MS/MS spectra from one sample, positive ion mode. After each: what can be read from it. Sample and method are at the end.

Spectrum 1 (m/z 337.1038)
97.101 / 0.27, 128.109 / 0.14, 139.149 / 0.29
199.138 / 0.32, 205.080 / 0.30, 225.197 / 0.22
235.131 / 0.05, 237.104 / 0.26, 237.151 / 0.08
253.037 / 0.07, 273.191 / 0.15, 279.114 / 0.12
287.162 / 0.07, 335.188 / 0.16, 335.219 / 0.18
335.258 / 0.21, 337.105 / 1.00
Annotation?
Best ion formula, uncertain: C18H18NaO5+. A better scan would help confirm this. It comes off at 9.6 min.

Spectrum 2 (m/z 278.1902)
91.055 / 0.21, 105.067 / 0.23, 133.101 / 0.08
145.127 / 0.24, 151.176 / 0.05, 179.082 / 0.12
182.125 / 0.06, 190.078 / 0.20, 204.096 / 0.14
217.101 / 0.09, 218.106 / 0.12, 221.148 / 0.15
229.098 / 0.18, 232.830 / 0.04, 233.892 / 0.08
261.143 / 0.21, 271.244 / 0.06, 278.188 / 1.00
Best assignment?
Best ion formula, uncertain: C20H24N+. It comes off at 8.9 min.

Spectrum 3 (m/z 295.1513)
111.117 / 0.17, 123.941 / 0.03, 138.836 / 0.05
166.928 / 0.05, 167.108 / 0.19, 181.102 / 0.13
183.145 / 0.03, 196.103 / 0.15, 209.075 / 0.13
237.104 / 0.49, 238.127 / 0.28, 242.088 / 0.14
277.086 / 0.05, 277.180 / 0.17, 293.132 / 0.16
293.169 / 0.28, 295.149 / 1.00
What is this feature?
Best ion formula, uncertain: C14H24NaO5+. This ion alone may not settle the call. It comes off at 9.1 min.

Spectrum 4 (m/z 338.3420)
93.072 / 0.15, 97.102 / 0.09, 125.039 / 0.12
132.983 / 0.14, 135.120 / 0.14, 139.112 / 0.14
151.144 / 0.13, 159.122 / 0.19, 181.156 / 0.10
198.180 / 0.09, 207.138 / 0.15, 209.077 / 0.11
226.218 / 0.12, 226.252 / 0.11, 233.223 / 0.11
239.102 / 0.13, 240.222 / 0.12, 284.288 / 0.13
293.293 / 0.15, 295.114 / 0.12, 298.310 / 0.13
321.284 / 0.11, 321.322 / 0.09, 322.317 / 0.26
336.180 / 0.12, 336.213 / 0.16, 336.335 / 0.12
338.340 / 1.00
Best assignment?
The ion is C22H44NO+. A better scan would help confirm this. It comes off at 8.6 min.

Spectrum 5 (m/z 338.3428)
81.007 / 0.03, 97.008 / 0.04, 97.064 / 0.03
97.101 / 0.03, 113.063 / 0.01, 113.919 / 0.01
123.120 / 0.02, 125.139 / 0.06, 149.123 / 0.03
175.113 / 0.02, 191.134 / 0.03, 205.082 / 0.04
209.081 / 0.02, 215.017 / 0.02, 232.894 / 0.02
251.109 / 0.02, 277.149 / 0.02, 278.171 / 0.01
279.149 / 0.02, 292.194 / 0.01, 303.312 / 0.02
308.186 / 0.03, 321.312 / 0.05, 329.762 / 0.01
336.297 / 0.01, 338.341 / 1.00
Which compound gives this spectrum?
Best ion formula, uncertain: C22H44NO+. A better scan would help confirm this. It comes off at 8.8 min.

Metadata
Sample origin: Homo sapiens
MS platform: maXis
Preparation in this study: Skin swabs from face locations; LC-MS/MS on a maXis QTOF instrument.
This injection: material: facial skin swab; treatment: no cleanser (washout, water only); time: end of washout, week 4
Dataset: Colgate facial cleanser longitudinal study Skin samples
